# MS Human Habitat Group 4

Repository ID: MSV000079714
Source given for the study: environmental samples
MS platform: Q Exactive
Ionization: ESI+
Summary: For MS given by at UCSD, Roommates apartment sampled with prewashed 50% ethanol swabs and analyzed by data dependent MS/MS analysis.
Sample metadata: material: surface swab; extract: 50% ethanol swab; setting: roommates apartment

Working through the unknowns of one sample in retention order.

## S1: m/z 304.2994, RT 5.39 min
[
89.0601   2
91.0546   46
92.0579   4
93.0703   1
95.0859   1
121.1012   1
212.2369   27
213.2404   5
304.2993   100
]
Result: [M]+ of C21H38N; a weak lead is Benzododecinium, CCCCCCCCCCCC[N+](C)(C)Cc1ccccc1 or something close to it. Estimated probability 0.70.
Fragment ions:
- 91.0546 C7H7+
- 212.2369 C14H30N+ loss of C7H8
- 304.2993 C21H38N+ (precursor)
Candidates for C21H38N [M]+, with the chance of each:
- 70% Benzododecinium, CCCCCCCCCCCC[N+](C)(C)Cc1ccccc1
- 30% other

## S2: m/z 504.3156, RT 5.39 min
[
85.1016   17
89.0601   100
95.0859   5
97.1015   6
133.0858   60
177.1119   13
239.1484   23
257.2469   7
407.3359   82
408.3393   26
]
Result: Low-mass fragments fit 133.0858 C6H13O3+, 97.1015 C7H13+, 89.0601 C4H9O2+, 85.1016 C6H13+.

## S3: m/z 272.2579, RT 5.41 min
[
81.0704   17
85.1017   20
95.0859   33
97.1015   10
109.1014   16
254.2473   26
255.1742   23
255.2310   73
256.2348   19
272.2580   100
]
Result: [M+H]+ of C16H33NO2; a weak lead is Myristoyl Ethanolamide, CCCCCCCCCCCCCC(=O)NCCO or something close to it. Estimated probability 0.62.
Fragment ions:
- 81.0704 C6H9+ loss of C10H25NO2
- 85.1017 C6H13+ loss of C10H21NO2
- 95.0859 C7H11+ loss of C9H23NO2
- 97.1015 C7H13+ loss of C9H21NO2
- 109.1014 C8H13+ loss of C8H21NO2
- 254.2473 C16H32NO+ loss of H2O
- 255.2310 C16H31O2+ loss of NH3
- 272.2580 C16H34NO2+ (precursor)
Candidates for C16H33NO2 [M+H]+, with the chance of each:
- 62% Myristoyl Ethanolamide, CCCCCCCCCCCCCC(=O)NCCO
- 8% N-(3-hydroxypropyl)tridecanamide, CCCCCCCCCCCCC(=O)NCCCO
- 30% other

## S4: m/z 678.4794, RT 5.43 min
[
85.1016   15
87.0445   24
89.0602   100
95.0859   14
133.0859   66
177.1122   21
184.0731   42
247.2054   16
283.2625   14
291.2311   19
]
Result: Low-mass fragments fit 133.0859 C6H13O3+, 95.0859 C7H11+, 89.0602 C4H9O2+, 87.0445 C4H7O2+, 85.1016 C6H13+.

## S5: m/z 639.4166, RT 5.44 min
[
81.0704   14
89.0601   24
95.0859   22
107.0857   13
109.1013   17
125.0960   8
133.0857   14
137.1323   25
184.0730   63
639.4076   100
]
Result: Low-mass fragments fit 137.1323 C10H17+, 133.0857 C6H13O3+, 109.1013 C8H13+, 107.0857 C8H11+, 95.0859 C7H11+, 89.0601 C4H9O2+, 81.0704 C6H9+.

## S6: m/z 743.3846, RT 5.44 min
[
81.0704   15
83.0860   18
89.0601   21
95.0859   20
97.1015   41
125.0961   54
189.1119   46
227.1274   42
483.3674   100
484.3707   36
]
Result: Formula candidates: C37H59O15+ (score 0.70, explains 97%). If right, neutral C37H58O15, [M+H]+. Assuming C37H59O15+: peaks explained: 483.3674 C28H51O6+, 227.1274 C12H19O4+, 189.1119 C9H17O4+, 97.1015 C7H13+, 95.0859 C7H11+, 89.0601 C4H9O2+, 83.0860 C6H11+, 81.0704 C6H9+.

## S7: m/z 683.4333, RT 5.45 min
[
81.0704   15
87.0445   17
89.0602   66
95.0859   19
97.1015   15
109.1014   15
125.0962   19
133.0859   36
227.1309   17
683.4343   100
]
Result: [M+Na]+ of C35H64O11; a weak lead is CCCCCCCCCc1ccc(OCCOCCOCCOCCOCCOCCOCCOCCOCCOCCO)cc1 or something close to it. This ion alone may not settle the call. Estimated probability 0.51.
Fragment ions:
- 81.0704 C6H9+
- 87.0445 C4H7O2+
- 89.0602 C4H9O2+
- 95.0859 C7H11+
- 97.1015 C7H13+
- 109.1014 C8H13+
- 133.0859 C6H13O3+
- 683.4343 C35H64NaO11+ (precursor)

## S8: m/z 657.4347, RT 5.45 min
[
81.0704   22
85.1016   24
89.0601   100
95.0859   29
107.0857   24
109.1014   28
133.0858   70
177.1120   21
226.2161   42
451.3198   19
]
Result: Formula candidates: C31H67N2O8P2+ (score 0.22, explains 100%). Low-mass fragments fit 133.0858 C6H13O3+, 109.1014 C8H13+, 107.0857 C8H11+, 95.0859 C7H11+, 89.0601 C4H9O2+, 85.1016 C6H13+, 81.0704 C6H9+.

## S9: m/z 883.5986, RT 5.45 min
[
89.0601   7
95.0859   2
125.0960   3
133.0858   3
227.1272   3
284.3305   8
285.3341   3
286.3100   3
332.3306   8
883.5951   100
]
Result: Best ion formula, uncertain: C43H88NaO16+. This ion alone may not settle the call.

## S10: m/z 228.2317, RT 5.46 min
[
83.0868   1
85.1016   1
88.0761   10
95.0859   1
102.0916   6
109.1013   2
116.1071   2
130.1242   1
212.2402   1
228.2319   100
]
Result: [M+H]+ of C14H29NO; probably Tetradecanamide, CCCCCCCCCCCCCC(N)=O or a near isomer. Class: Fatty Acyls. Estimated probability 0.81.
Fragment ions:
- 85.1016 C6H13+ loss of C8H17NO
- 88.0761 C4H10NO+ loss of C10H20
- 95.0859 C7H11+ loss of C7H19NO
- 102.0916 C5H12NO+ loss of C9H18
- 109.1013 C8H13+ loss of C6H17NO
- 116.1071 C6H14NO+ loss of C8H16
- 228.2319 C14H30NO+ (precursor)
Candidates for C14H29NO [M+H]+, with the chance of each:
- 81% Tetradecanamide, CCCCCCCCCCCCCC(N)=O
- 19% other

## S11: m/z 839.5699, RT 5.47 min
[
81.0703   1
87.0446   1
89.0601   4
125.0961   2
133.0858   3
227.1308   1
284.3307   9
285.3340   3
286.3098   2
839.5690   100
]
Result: Ion C41H84NaO15+, likely [M+Na]+ of C41H84O15; structure open. This ion alone may not settle the call. Estimated probability 0.78.
Fragment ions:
- 81.0703 C6H9+
- 87.0446 C4H7O2+
- 89.0601 C4H9O2+
- 133.0858 C6H13O3+
- 839.5690 C41H84NaO15+ (precursor)

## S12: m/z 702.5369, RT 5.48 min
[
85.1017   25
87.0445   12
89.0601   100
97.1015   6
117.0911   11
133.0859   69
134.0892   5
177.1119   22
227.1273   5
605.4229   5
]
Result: Ion C35H76NO12+, likely [M+NH4]+ of C35H72O12; structure open. Estimated probability 0.79.
Fragment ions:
- 85.1017 C6H13+
- 87.0445 C4H7O2+
- 89.0601 C4H9O2+
- 97.1015 C7H13+
- 117.0911 C6H13O2+
- 133.0859 C6H13O3+
- 177.1119 C8H17O4+
- 227.1273 C12H19O4+
Candidates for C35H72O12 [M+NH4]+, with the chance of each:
- 47% CCCCCCCCCCCCCOCCOCCOCCOCCOCCOCCOCCOCCOCCOCCOCCO
- 4% CC(C)CCCCCCCCCCOCCOCCOCCOCCOCCOCCOCCOCCOCCOCCOCCO
- 49% other

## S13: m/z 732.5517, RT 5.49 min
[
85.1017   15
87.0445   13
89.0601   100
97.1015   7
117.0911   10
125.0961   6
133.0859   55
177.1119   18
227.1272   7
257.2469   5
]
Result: Formula candidates: C40H79NO8P+ (score 0.87, explains 93%). If right, neutral C40H78NO8P, [M+H]+. Assuming C40H79NO8P+: fragment formulas: 257.2469 C16H33O2+, 227.1272 C12H19O4+, 117.0911 C6H13O2+, 97.1015 C7H13+, 87.0445 C4H7O2+, 85.1017 C6H13+.

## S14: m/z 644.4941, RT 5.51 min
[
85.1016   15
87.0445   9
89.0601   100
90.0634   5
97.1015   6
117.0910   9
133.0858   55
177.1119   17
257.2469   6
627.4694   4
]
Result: [M+NH4]+ of C32H66O11; a weak lead is CCCCCCCCCCCCOCCOCCOCCOCCOCCOCCOCCOCCOCCOCCO or something close to it. Class: Organooxygen compounds. Estimated probability 0.66.
Fragment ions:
- 85.1016 C6H13+
- 87.0445 C4H7O2+
- 89.0601 C4H9O2+
- 97.1015 C7H13+
- 117.0910 C6H13O2+
- 133.0858 C6H13O3+
- 177.1119 C8H17O4+
- 257.2469 C16H33O2+
- 627.4694 C32H67O11+ loss of NH3
Candidates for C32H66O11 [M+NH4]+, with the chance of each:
- 66% CCCCCCCCCCCCOCCOCCOCCOCCOCCOCCOCCOCCOCCOCCO
- 3% CC(C)CC(C)CC(CC(C)C)OCCOCCOCCOCCOCCOCCOCCOCCOCCOCCO
- 31% other

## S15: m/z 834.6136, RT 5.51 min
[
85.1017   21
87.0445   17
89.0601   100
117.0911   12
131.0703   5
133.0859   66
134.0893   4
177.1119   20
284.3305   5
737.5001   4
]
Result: [M+NH4]+ of C41H84O15; a weak lead is CCCCCCCCCCCCCOCCOCCOCCOCCOCCOCCOCCOCCOCCOCCOCCOCCOCCOCCO or something close to it. Estimated probability 0.51.
Fragment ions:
- 85.1017 C6H13+
- 87.0445 C4H7O2+
- 89.0601 C4H9O2+
- 117.0911 C6H13O2+
- 131.0703 C6H11O3+
- 133.0859 C6H13O3+
- 177.1119 C8H17O4+
- 284.3305 C19H42N+
Candidates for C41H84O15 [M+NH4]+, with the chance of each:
- 37% CCCCCCCCCCCCCOCCOCCOCCOCCOCCOCCOCCOCCOCCOCCOCCOCCOCCOCCO
- 5% CC(C)CCCCCCCCCCOCCOCCOCCOCCOCCOCCOCCOCCOCCOCCOCCOCCOCCOCCO
- 58% other

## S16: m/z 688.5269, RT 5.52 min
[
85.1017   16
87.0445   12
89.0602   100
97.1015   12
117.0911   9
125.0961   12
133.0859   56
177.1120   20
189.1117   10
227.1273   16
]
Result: Low-mass fragments fit 133.0859 C6H13O3+, 117.0911 C6H13O2+, 97.1015 C7H13+, 89.0602 C4H9O2+, 87.0445 C4H7O2+, 85.1017 C6H13+.

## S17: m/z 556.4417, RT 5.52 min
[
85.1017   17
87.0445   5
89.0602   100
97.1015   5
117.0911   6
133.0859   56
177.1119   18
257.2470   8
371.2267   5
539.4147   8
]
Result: [M+NH4]+ of C28H58O9; a weak lead is Octaethylene glycol monododecyl ether, CCCCCCCCCCCCOCCOCCOCCOCCOCCOCCOCCOCCO or something close to it. Estimated probability 0.58.
Fragment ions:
- 85.1017 C6H13+
- 87.0445 C4H7O2+
- 89.0602 C4H9O2+
- 97.1015 C7H13+
- 117.0911 C6H13O2+
- 133.0859 C6H13O3+
- 177.1119 C8H17O4+
- 257.2470 C16H33O2+
- 371.2267 C16H35O9+ loss of C12H27N
- 539.4147 C28H59O9+ loss of NH3
Candidates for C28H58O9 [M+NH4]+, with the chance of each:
- 58% Octaethylene glycol monododecyl ether, CCCCCCCCCCCCOCCOCCOCCOCCOCCOCCOCCOCCO
- 42% other

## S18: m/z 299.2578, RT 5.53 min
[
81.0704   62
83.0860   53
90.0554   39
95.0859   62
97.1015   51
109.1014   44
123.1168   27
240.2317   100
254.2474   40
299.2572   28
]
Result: Ion C18H35O3+, likely [M+H]+ of C18H34O3; structure open. Estimated probability 0.79.
Fragment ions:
- 81.0704 C6H9+
- 83.0860 C6H11+
- 95.0859 C7H11+
- 97.1015 C7H13+
- 109.1014 C8H13+ loss of C10H22O3
- 123.1168 C9H15+ loss of C9H20O3
- 299.2572 C18H35O3+ (precursor)
Candidates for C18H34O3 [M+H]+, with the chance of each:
- 30% FA 18:1+1O, CCCCCCCCC1OC1CCCCCCCC(=O)O
- 5% 10-Oxooctadecanoic acid, CCCCCCCCC(=O)CCCCCCCCC(=O)O
- 4% 12-Oxooctadecanoic acid, CCCCCCC(=O)CCCCCCCCCCC(=O)O
- 61% other

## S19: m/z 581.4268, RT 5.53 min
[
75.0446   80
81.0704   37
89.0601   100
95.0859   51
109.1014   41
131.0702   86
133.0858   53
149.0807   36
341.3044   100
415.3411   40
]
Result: Formula candidates: C30H61O10+ (score 0.33, explains 96%). Low-mass fragments fit 149.0807 C6H13O4+, 133.0858 C6H13O3+, 131.0702 C6H11O3+, 109.1014 C8H13+, 95.0859 C7H11+, 89.0601 C4H9O2+, 81.0704 C6H9+, 75.0446 C3H7O2+.

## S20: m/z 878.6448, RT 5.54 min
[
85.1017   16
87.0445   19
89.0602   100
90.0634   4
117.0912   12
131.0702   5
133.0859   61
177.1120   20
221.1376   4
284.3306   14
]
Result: Ion C43H92NO16+, likely [M+NH4]+ of C43H88O16; structure open. Estimated probability 0.71.
Fragment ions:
- 85.1017 C6H13+
- 87.0445 C4H7O2+
- 89.0602 C4H9O2+
- 117.0912 C6H13O2+
- 131.0702 C6H11O3+
- 133.0859 C6H13O3+
- 177.1120 C8H17O4+
- 221.1376 C10H21O5+
- 284.3306 C19H42N+
Candidates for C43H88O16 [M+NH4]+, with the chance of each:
- 36% CCCCCCCCCCCCCOCCOCCOCCOCCOCCOCCOCCOCCOCCOCCOCCOCCOCCOCCOCCO
- 7% CC(C)CCCCCCCCCCOCCOCCOCCOCCOCCOCCOCCOCCOCCOCCOCCOCCOCCOCCOCCO
- 57% other

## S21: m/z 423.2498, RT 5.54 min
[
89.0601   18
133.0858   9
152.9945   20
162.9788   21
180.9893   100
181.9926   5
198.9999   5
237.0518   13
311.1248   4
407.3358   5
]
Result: Tentatively dibutyl 2-dibutoxyphosphorylbutanedioate, CCCCOC(=O)CC(C(=O)OCCCC)P(=O)(OCCCC)OCCCC (C20H39O7P, [M+H]+). Estimated probability 0.54.
Fragment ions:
- 89.0601 C4H9O2+
- 133.0858 C6H13O3+
- 152.9945 C3H6O5P+
- 162.9788 C4H4O5P+
- 180.9893 C4H6O6P+
- 198.9999 C4H8O7P+
- 237.0518 C8H14O6P+ loss of C12H26O
Candidates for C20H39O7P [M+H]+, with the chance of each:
- 54% dibutyl 2-dibutoxyphosphorylbutanedioate, CCCCOC(=O)CC(C(=O)OCCCC)P(=O)(OCCCC)OCCCC
- 46% other

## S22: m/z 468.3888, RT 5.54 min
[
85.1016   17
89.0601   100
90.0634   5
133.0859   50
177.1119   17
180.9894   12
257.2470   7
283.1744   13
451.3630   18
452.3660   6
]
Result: Ion C24H54NO7+, likely [M+NH4]+ of C24H50O7; structure open. Class: Organooxygen compounds. Estimated probability 0.80.
Fragment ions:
- 85.1016 C6H13+
- 257.2470 C16H33O2+
- 283.1744 C12H27O7+ loss of C12H27N
- 451.3630 C24H51O7+ loss of NH3
Candidates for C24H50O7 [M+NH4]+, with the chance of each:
- 38% Hexaethylene glycol monododecyl ether, CCCCCCCCCCCCOCCOCCOCCOCCOCCOCCO
- 5% CCCCCCCCCCC(C)OCCOCCOCCOCCOCCOCCO (in silico)
- 57% other

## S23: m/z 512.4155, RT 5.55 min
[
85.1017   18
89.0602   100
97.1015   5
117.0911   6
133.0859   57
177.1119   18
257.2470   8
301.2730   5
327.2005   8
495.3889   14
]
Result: [M+NH4]+ of C26H54O8; probably Dodecylheptaglycol, CCCCCCCCCCCCOCCOCCOCCOCCOCCOCCOCCO or a near isomer. Estimated probability 0.70.
Fragment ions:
- 85.1017 C6H13+
- 89.0602 C4H9O2+
- 97.1015 C7H13+
- 117.0911 C6H13O2+
- 133.0859 C6H13O3+
- 177.1119 C8H17O4+
- 257.2470 C16H33O2+
- 327.2005 C14H31O8+ loss of C12H27N
- 495.3889 C26H55O8+ loss of NH3
Candidates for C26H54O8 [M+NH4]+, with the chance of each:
- 70% Dodecylheptaglycol, CCCCCCCCCCCCOCCOCCOCCOCCOCCOCCOCCO
- 30% other

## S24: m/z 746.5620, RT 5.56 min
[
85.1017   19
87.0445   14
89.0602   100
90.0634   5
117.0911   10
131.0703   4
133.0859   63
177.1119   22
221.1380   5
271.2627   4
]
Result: [M+NH4]+ of C37H76O13; a weak lead is CCCCCCCCCCCCCOCCOCCOCCOCCOCCOCCOCCOCCOCCOCCOCCOCCO or something close to it. Estimated probability 0.51.
Fragment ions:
- 85.1017 C6H13+
- 87.0445 C4H7O2+
- 89.0602 C4H9O2+
- 117.0911 C6H13O2+
- 131.0703 C6H11O3+
- 133.0859 C6H13O3+
- 177.1119 C8H17O4+
- 221.1380 C10H21O5+
Candidates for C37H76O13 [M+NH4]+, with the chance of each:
- 37% CCCCCCCCCCCCCOCCOCCOCCOCCOCCOCCOCCOCCOCCOCCOCCOCCO
- 4% CC(C)CCCCCCCCCCOCCOCCOCCOCCOCCOCCOCCOCCOCCOCCOCCOCCO
- 59% other

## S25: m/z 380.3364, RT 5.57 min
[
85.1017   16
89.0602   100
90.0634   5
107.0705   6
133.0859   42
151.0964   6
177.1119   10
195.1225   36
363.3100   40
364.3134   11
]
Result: [M+NH4]+ of C20H42O5; probably 3,6,9,12-Tetraoxatetracosan-1-ol, CCCCCCCCCCCCOCCOCCOCCOCCO or a near isomer. Estimated probability 0.82.
Fragment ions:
- 85.1017 C6H13+
- 107.0705 C4H11O3+
- 151.0964 C6H15O4+
- 195.1225 C8H19O5+ loss of C12H27N
- 363.3100 C20H43O5+ loss of NH3
Candidates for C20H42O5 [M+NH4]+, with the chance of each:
- 82% 3,6,9,12-Tetraoxatetracosan-1-ol, CCCCCCCCCCCCOCCOCCOCCOCCO
- 6% 2-[2-[2-[2-(3-methylundecoxy)ethoxy]ethoxy]ethoxy]ethanol, CCCCCCCCC(C)CCOCCOCCOCCOCCO
- 12% other

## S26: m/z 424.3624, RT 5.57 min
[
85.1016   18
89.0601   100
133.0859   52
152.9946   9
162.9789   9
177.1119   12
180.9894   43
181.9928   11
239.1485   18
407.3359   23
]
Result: [M+NH4]+ of C22H46O6; a weak lead is Laureth-5, CCCCCCCCCCCCOCCOCCOCCOCCOCCO or something close to it. Estimated probability 0.58.
Fragment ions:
- 85.1016 C6H13+
- 239.1485 C10H23O6+ loss of C12H27N
- 407.3359 C22H47O6+ loss of NH3
Candidates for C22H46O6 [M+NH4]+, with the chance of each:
- 58% Laureth-5, CCCCCCCCCCCCOCCOCCOCCOCCOCCO
- 42% other

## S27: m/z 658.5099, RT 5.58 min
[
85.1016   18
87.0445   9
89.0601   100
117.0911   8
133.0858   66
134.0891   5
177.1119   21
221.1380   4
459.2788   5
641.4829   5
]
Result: [M+NH4]+ of C33H68O11; a weak lead is C13-Alcohol-10-ethoxylate, CCCCCCCCCCCCCOCCOCCOCCOCCOCCOCCOCCOCCOCCOCCO or something close to it. Estimated probability 0.52.
Fragment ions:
- 85.1016 C6H13+
- 87.0445 C4H7O2+
- 89.0601 C4H9O2+
- 117.0911 C6H13O2+
- 133.0858 C6H13O3+
- 177.1119 C8H17O4+
- 221.1380 C10H21O5+
- 459.2788 C20H43O11+ loss of C13H29N
- 641.4829 C33H69O11+ loss of NH3
Candidates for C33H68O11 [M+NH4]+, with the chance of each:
- 41% C13-Alcohol-10-ethoxylate, CCCCCCCCCCCCCOCCOCCOCCOCCOCCOCCOCCOCCOCCOCCO
- 5% CC(C)CCCCCCCCCCOCCOCCOCCOCCOCCOCCOCCOCCOCCOCCO
- 54% other

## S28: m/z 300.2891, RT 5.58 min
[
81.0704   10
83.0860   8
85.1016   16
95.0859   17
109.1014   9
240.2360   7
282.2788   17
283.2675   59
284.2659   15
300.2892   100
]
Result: The ion is C18H38NO2+.

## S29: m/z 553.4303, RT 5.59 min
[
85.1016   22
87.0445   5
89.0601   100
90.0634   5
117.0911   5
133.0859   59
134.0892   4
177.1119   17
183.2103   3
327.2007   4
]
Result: Ion C29H61O9+, likely [M+H]+ of C29H60O9; structure open. Class: Organooxygen compounds. Estimated probability 0.88.
Fragment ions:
- 85.1016 C6H13+
- 87.0445 C4H7O2+
- 89.0601 C4H9O2+
- 117.0911 C6H13O2+
- 133.0859 C6H13O3+
- 177.1119 C8H17O4+
Candidates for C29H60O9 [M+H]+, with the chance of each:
- 28% CCCCCCCCCCCCCOCCOCCOCCOCCOCCOCCOCCOCCO
- 72% other

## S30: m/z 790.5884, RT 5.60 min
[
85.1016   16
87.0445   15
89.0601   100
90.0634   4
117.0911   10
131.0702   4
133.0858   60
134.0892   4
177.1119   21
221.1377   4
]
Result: Ion C39H84NO14+, likely [M+NH4]+ of C39H80O14; structure open. Estimated probability 0.83.
Fragment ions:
- 85.1016 C6H13+
- 87.0445 C4H7O2+
- 89.0601 C4H9O2+
- 117.0911 C6H13O2+
- 133.0858 C6H13O3+
- 177.1119 C8H17O4+
- 221.1377 C10H21O5+
Candidates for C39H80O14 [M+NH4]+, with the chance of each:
- 45% CCCCCCCCCCCCCOCCOCCOCCOCCOCCOCCOCCOCCOCCOCCOCCOCCOCCO
- 5% CC(C)CCCCCCCCCCOCCOCCOCCOCCOCCOCCOCCOCCOCCOCCOCCOCCOCCO
- 50% other

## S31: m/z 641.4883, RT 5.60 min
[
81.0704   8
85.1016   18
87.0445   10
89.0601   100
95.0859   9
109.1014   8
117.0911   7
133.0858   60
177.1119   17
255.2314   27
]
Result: Low-mass fragments fit 133.0858 C6H13O3+, 117.0911 C6H13O2+, 109.1014 C8H13+, 95.0859 C7H11+, 89.0601 C4H9O2+, 87.0445 C4H7O2+, 85.1016 C6H13+, 81.0704 C6H9+.

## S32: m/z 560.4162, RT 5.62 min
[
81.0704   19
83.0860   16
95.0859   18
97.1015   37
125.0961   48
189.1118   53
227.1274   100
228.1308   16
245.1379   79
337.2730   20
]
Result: Best ion formula, uncertain: C30H58NO8+.
Fragment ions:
- 81.0704 C6H9+
- 83.0860 C6H11+
- 95.0859 C7H11+
- 97.1015 C7H13+
- 189.1118 C9H17O4+
- 227.1274 C12H19O4+
- 245.1379 C12H21O5+
- 337.2730 C21H37O3+

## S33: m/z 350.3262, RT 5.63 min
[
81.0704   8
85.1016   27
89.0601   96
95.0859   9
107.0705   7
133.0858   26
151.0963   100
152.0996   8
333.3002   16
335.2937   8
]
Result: [M+NH4]+ of C19H40O4; a weak lead is 2-[2-(2-tridecoxyethoxy)ethoxy]ethanol, CCCCCCCCCCCCCOCCOCCOCCO or something close to it. Estimated probability 0.57.
Fragment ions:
- 81.0704 C6H9+
- 85.1016 C6H13+
- 95.0859 C7H11+
- 107.0705 C4H11O3+
- 151.0963 C6H15O4+ loss of C13H29N
- 333.3002 C19H41O4+ loss of NH3
Candidates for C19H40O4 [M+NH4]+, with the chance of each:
- 57% 2-[2-(2-tridecoxyethoxy)ethoxy]ethanol, CCCCCCCCCCCCCOCCOCCOCCO
- 43% other

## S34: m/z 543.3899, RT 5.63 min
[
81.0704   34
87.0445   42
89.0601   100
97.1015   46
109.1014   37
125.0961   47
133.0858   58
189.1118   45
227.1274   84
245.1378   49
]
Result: Best ion formula, uncertain: C30H55O8+. This ion alone may not settle the call. Estimated probability 0.63.
Fragment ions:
- 81.0704 C6H9+
- 87.0445 C4H7O2+
- 97.1015 C7H13+
- 109.1014 C8H13+
- 189.1118 C9H17O4+
- 227.1274 C12H19O4+
- 245.1378 C12H21O5+
